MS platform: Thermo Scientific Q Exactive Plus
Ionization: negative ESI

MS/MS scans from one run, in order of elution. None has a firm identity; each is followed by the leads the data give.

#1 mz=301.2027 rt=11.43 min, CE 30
301.2026 <1000> "precursor"
221.1913 <234> "C15H25O-"
283.1922 <224> "C16H27O4-"
67.9993 <164>
265.1817 <135> "C16H25O3-"
239.2011 <30> "C15H27O2-"
229.1362 <29>
105.9335 <28>
284.1972 <25>
224.8222 <22>
59.0140 <22> "C2H3O2-"
79.9575 <20>
109.8800 <19>
Tentatively xi-8-Hydroxyhexadecanedioic acid, O=C(O)CCCCCCCC(O)CCCCCCC(=O)O or a related isomer (C16H30O5, [M-H]-). Class: Fatty Acyls.
Possible structures for C16H30O5 [M-H]- (probability): xi-8-Hydroxyhexadecanedioic acid, O=C(O)CCCCCCCC(O)CCCCCCC(=O)O, p=0.34; xi-7-Hydroxyhexadecanedioic acid, O=C(O)CCCCCCCCC(O)CCCCCC(=O)O, p=0.08; 5-hydroxyhexadecanedioic acid, O=C(O)CCCCCCCCCCC(O)CCCC(=O)O, p=0.05; none of these, p=0.53

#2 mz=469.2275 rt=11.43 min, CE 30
469.2270 <1000> "precursor"
96.9601 <857> "HO4S-"
423.2759 <39>
C24H37O7S-; most likely C24H38O7S as [M-H]-. No structure assigned. Class: Steroids and steroid derivatives.

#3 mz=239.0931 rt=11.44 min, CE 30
195.1029 <1000> "C11H15O3-"
151.1131 <356> "C10H15O-"
239.0928 <258> "precursor"
196.1071 <40>
Tentatively CMPF, CCCc1oc(CCC(=O)O)c(C(=O)O)c1C (C12H16O5, [M-H]-).
Possible structures for C12H16O5 [M-H]- (probability): CMPF, CCCc1oc(CCC(=O)O)c(C(=O)O)c1C, p=0.52; 2-carboxyethyl-5-furanpentanoic acid, O=C(O)CCCCc1ccc(CCC(=O)O)o1, p=0.08; 5-(2-carboxyethyl)-3-methyl-4-propylfuran-2-carboxylic acid, CCCc1c(CCC(=O)O)oc(C(=O)O)c1C, p=0.04; 2-(1-carboxyethyl)-4-methyl-5-propylfuran-3-carboxylic acid, CCCc1oc(C(C)C(=O)O)c(C(=O)O)c1C, p=0.04; none of these, p=0.32

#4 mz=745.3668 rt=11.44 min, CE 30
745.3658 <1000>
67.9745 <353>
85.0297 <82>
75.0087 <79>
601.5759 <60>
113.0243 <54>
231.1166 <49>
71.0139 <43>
No confident match or formula.

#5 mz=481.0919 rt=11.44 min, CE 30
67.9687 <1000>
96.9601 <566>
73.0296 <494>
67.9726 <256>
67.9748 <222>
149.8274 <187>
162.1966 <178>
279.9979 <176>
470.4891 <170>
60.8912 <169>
Likely inorganic or metal-containing ion.

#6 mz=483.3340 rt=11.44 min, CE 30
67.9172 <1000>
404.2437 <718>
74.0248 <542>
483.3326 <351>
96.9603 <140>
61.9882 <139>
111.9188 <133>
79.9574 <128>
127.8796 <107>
Ion formula probably C27H47O7-. This scan alone may not settle the call. Much of the strong signal is not assigned to this ion.

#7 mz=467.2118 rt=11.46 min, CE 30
96.9601 <1000> "HO4S-"
467.2115 <195> "precursor"
C24H35O7S-; most likely C24H36O7S as [M-H]-. No structure assigned. Class: Steroids and steroid derivatives.

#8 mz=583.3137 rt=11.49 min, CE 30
583.3129 <1000> "precursor"
75.0088 <83> "C2H3O3-"
85.0295 <47> "C4H5O2-"
113.0246 <43> "C5H5O3-"
407.2786 <27> "C24H39O5-"
71.0139 <25> "C3H3O2-"
99.0086 <15> "C4H3O3-"
389.2718 <13>
521.3107 <12> "C29H45O8-"
449.2908 <11> "C26H41O6-"
59.0138 <9> "C2H3O2-"
565.3107 <9>
64.9268 <8>
460.2104 <8>
Tentatively CC(CCC(=O)O)C1CCC2C3C(OC4OC(C(=O)O)C(O)C(O)C4O)C(O)C4CC(O)CCC4(C)C3CCC12C or a related isomer (C30H48O11, [M-H]-). Class: Steroids and steroid derivatives.
Possible structures for C30H48O11 [M-H]- (probability): CC(CCC(=O)O)C1CCC2C3C(OC4OC(C(=O)O)C(O)C(O)C4O)C(O)C4CC(O)CCC4(C)C3CCC12C, p=0.08; Cholic acid glucuronide, CC(CCC(=O)O)C1CCC2C3C(O)CC4CC(OC5OC(C(=O)O)C(O)C(O)C5O)CCC4(C)C3CC(O)C12C, p=0.05; hyocholate 6-O-(beta-glucuronate), CC(CCC(=O)O)C1CCC2C3C(O)C(OC4OC(C(=O)O)C(O)C(O)C4O)C4CC(O)CCC4(C)C3CCC12C, p=0.04; hyocholoyl-24-O-(beta-glucuronate), CC(CCC(=O)OC1OC(C(=O)O)C(O)C(O)C1O)C1CCC2C3C(O)C(O)C4CC(O)CCC4(C)C3CCC12C, p=0.04; none of these, p=0.79

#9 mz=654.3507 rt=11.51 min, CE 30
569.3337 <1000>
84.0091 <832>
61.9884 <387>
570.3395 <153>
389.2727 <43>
Ranked ion formulas (unconfirmed): C33H52NO12-, score 0.86; C37H52NO7S-, score 0.08. If C33H52NO12-: fragments: 569.3337 C30H49O10-, 84.0091 C3H2NO2-.

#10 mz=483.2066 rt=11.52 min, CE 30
483.2057 <1000> "precursor"
401.2344 <161> "C24H33O5-"
385.2385 <148> "C24H33O4-"
67.8964 <138>
80.9654 <131> "HO3S-"
79.9573 <110>
67.8923 <67>
96.9599 <48> "HO4S-"
255.2338 <29> "C16H31O2-"
119.0177 <28> "C4H7O2S-"
Ion formula probably C24H35O8S-.

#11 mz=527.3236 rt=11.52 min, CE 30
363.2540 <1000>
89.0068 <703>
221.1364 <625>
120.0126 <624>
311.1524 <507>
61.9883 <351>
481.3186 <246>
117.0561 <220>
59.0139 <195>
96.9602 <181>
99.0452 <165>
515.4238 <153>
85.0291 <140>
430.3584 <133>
Ion formula probably C28H47O9-. This scan alone may not settle the call.

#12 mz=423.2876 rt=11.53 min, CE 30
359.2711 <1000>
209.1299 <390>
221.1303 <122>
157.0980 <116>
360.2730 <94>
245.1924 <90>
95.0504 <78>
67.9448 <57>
Ranked ion formulas (unconfirmed): C23H39N2O5-, score 0.76. If C23H39N2O5-: peaks explained: 359.2711 C22H35N2O2-, 221.1303 C12H17N2O2-, 209.1299 C11H17N2O2-, 157.0980 C7H13N2O2-, 95.0504 C6H7O-. Losses from the precursor: CH2O2 + H2O to 359.2711.

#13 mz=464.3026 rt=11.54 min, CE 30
464.3021 <1000> "precursor"
74.0248 <325> "C2H4NO2-"
402.3007 <24> "C25H40NO3-"
96.9601 <19>
Tentatively glycocholic acid, CC(CCC(=O)NCC(=O)O)C1CCC2C3C(O)CC4CC(O)CCC4(C)C3CC(O)C12C (C26H43NO6, [M-H]-). Class: Steroids and steroid derivatives.
Possible structures for C26H43NO6 [M-H]- (probability): glycocholic acid, CC(CCC(=O)NCC(=O)O)C1CCC2C3C(O)CC4CC(O)CCC4(C)C3CC(O)C12C, p=0.59; glycohyocholic acid, CC(CCC(=O)NCC(=O)O)C1CCC2C3C(O)C(O)C4CC(O)CCC4(C)C3CCC12C, p=0.04; none of these, p=0.37

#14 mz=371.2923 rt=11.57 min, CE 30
371.2918 <1000> "precursor"
145.0984 <364> "C6H13N2O2-"
C20H39N2O4-; most likely C20H40N2O4 as [M-H]-. No structure assigned.
Possible structures for C20H40N2O4 [M-H]- (probability): CCCCCCCCCCCCC(O)C(=O)NC(CCCCN)C(=O)O (in silico), p=0.10; 3-hydroxytetradecanoyl lysine, CCCCCCCCCCCC(O)CC(=O)NC(CCCCN)C(=O)O (in silico), p=0.05; none of these, p=0.85

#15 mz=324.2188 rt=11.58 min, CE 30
130.0873 <1000> "C6H12NO2-"
324.2184 <811> "precursor"
67.8892 <66>
67.8851 <55>
C18H30NO4-; most likely C18H31NO4 as [M-H]-. No structure assigned.
Possible structures for C18H31NO4 [M-H]- (probability): N-<9,10-dihydrojasmonoyl>-(S)-isoleucine, CCCCCC1C(=O)CCC1CC(=O)NC(C(=O)O)C(C)CC, p=0.14; N-[[3-Hydroxy-2-(2-pentenyl)cyclopentyl]acetyl]isoleucine, CCC=CCC1C(O)CCC1CC(=O)NC(C(=O)O)C(C)CC, p=0.07; none of these, p=0.79

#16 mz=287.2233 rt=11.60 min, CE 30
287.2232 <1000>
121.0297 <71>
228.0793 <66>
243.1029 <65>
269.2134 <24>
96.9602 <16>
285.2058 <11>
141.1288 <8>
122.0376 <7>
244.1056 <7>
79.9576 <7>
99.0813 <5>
Ion formula probably C16H31O4-.

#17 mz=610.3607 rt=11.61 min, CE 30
610.3602 <1000> "precursor"
74.0249 <360> "C2H4NO2-"
61.9883 <31>
69.0881 <30>
C32H52NO10-; most likely C32H53NO10 as [M-H]-. No structure assigned.
Possible structures for C32H53NO10 [M-H]- (probability): CC(CCC(=O)NCC(=O)O)C1CCC2C3CCC4CC(OC5OC(CO)C(O)C(O)C5O)CCC4(C)C3CC(O)C12C, p=0.46; CC(CCC(=O)NCC(=O)O)C1CCC2C3C(O)CC4CC(OC5OC(CO)C(O)C(O)C5O)CCC4(C)C3CCC12C (in silico), p=0.03; none of these, p=0.51

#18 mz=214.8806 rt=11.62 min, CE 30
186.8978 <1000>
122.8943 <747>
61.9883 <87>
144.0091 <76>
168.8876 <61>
Likely inorganic or metal-containing ion.

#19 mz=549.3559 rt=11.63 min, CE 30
549.3553 <1000> "precursor"
88.0404 <237> "C3H6NO2-"
67.9462 <104>
115.0877 <71> "C5H11N2O-"
61.0422 <55>
159.0777 <43> "C6H11N2O3-"
302.7010 <14>
63.8868 <14>
107.9002 <13>
Ion formula probably C30H49N2O7-. This scan alone may not settle the call.

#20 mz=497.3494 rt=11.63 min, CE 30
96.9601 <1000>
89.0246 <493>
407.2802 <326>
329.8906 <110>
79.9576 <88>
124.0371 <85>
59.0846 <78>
Ion formula probably C28H49O7-. This scan alone may not settle the call.

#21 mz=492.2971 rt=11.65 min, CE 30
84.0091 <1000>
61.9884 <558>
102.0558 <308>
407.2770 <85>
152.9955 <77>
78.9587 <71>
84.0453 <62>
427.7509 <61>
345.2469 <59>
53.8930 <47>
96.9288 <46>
Unassigned.

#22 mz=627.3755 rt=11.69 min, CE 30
627.3756 <1000> "precursor"
75.0088 <118> "C2H3O3-"
85.0296 <95> "C4H5O2-"
113.0244 <89> "C5H5O3-"
71.0139 <38> "C3H3O2-"
59.0140 <23> "C2H3O2-"
87.0088 <21> "C3H3O3-"
116.0117 <20>
72.9930 <15> "C2HO3-"
67.9991 <14>
89.0244 <13> "C3H5O3-"
68.0031 <12>
57.0345 <10> "C3H5O-"
99.0088 <9> "C4H3O3-"
C33H55O11-; most likely C33H56O11 as [M-H]-. No structure assigned. Class: Steroids and steroid derivatives.

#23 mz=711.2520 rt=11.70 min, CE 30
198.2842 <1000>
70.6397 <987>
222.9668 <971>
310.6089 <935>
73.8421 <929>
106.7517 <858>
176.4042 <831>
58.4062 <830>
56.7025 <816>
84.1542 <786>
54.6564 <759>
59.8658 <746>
Ion formula probably C33H43O17-. This scan alone may not settle the call. Much of the strong signal is not assigned to this ion.

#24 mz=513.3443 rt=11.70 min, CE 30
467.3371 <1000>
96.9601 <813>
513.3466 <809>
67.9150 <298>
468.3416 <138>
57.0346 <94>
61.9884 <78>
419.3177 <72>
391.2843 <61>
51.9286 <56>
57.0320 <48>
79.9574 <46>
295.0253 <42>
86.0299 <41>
Losses from the precursor: CH2O2 to 467.3371.

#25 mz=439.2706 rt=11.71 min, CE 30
393.2654 <1000> "C23H37O5-"
67.9028 <389>
439.2713 <254> "precursor"
394.2681 <116>
283.1461 <105>
128.0355 <81>
402.9762 <78>
314.2415 <59>
197.0643 <58>
134.1008 <55>
Composition C24H39O7-; not identified further. This scan alone may not settle the call.

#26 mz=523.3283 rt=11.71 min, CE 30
523.3276 <1000> "precursor"
391.2860 <100> "C24H39O4-"
148.0532 <71> "C9H8O2-•"
163.0772 <58> "C10H11O2-"
55.0101 <43>
116.9935 <42>
297.2699 <39>
260.9681 <37>
145.0982 <35>
Ion formula probably C29H47O8-.

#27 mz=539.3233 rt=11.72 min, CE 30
539.3234 <1000> "precursor"
407.2806 <139> "C24H39O5-"
389.2701 <58> "C24H37O4-"
59.9275 <55>
59.0139 <42> "C2H3O2-"
89.0244 <22> "C3H5O3-"
71.0140 <21> "C3H3O2-"
59.9241 <14>
408.2847 <11>
343.2648 <10> "C23H35O2-"
101.0243 <9> "C4H5O3-"
85.0295 <9> "C4H5O2-"
134.8320 <9>
131.0352 <8> "C5H7O4-"
Ion formula probably C29H47O9-. This scan alone may not settle the call.

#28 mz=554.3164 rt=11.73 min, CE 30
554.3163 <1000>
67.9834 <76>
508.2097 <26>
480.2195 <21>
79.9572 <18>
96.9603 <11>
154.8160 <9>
Composition C29H48NO7S-; not identified further. This scan alone may not settle the call.

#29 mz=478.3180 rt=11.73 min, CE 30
478.3182 <1000> "precursor"
88.0405 <495> "C3H6NO2-"
53.1488 <53>
68.8560 <45>
97.4399 <24>
C27H44NO6-; most likely C27H45NO6 as [M-H]-. No structure assigned. This scan alone may not settle the call.
Possible structures for C27H45NO6 [M-H]- (probability): Cholylsarcosine, CC(CCC(=O)N(C)CC(=O)O)C1CCC2C3C(O)CC4CC(O)CCC4(C)C3CC(O)C12C, p=0.30; Ala-CA, CC(NC(=O)CCC(C)C1CCC2C3C(O)CC4CC(O)CCC4(C)C3CC(O)C12C)C(=O)O, p=0.09; CNCC(=O)OC1CCC2(C)C(C1)CC(O)C1C2CC(O)C2(C)C(C(C)CCC(=O)O)CCC12, p=0.03; Ala-aMCA, CC(NC(=O)CCC(C)C1CCC2C3C(O)C(O)C4CC(O)CCC4(C)C3CCC12C)C(=O)O (in silico), p=0.03; none of these, p=0.55
